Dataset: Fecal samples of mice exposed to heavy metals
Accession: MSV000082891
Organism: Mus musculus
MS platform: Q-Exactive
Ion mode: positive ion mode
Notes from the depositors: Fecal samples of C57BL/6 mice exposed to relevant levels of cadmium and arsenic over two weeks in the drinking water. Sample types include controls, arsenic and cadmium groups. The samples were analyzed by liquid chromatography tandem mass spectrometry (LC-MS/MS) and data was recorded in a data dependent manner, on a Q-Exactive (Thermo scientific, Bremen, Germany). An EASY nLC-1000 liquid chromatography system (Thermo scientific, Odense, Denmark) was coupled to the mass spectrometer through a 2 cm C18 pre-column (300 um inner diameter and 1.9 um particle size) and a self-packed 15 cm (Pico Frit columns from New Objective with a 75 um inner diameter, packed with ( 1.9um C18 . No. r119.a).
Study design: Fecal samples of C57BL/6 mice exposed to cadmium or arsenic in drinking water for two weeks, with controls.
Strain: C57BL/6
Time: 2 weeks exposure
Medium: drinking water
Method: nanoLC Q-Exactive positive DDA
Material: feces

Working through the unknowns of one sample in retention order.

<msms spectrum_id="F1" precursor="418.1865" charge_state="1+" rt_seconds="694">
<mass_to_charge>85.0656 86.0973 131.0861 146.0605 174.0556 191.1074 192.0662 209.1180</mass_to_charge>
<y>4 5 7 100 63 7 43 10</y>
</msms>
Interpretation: Ranked ion formulas (unconfirmed): C22H28NO7+ 0.71. Assuming C22H28NO7+: fragments: 209.1180 C12H17O3+, 192.0662 C10H10NO3+, 191.1074 C12H15O2+, 174.0556 C10H8NO2+, 131.0861 C10H11+, 85.0656 C5H9O+.

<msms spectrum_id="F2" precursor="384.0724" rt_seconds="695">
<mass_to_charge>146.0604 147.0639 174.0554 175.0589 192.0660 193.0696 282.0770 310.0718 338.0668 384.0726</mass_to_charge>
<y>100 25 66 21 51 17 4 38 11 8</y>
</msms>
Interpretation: Ranked ion formulas (unconfirmed): C11H18N3O10S+ 0.55. The first would be C11H17N3O10S as [M+H]+. Assuming C11H18N3O10S+: main product ions: 338.0668 C10H16N3O8S+, 310.0718 C9H16N3O7S+, 282.0770 C8H16N3O6S+, 192.0660 C10H10NO3+, 174.0554 C10H8NO2+, 146.0604 C9H8NO+. Neutral losses: CH2O2 to 338.0668, C2H2O3 to 310.0718.

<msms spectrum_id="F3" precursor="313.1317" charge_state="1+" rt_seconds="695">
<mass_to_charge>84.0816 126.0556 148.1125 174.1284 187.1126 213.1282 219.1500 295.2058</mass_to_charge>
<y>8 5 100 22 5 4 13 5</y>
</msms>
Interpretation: Low-mass fragments fit 174.1284 C12H16N+, 148.1125 C10H14N+, 126.0556 C6H8NO2+, 84.0816 C5H10N+.
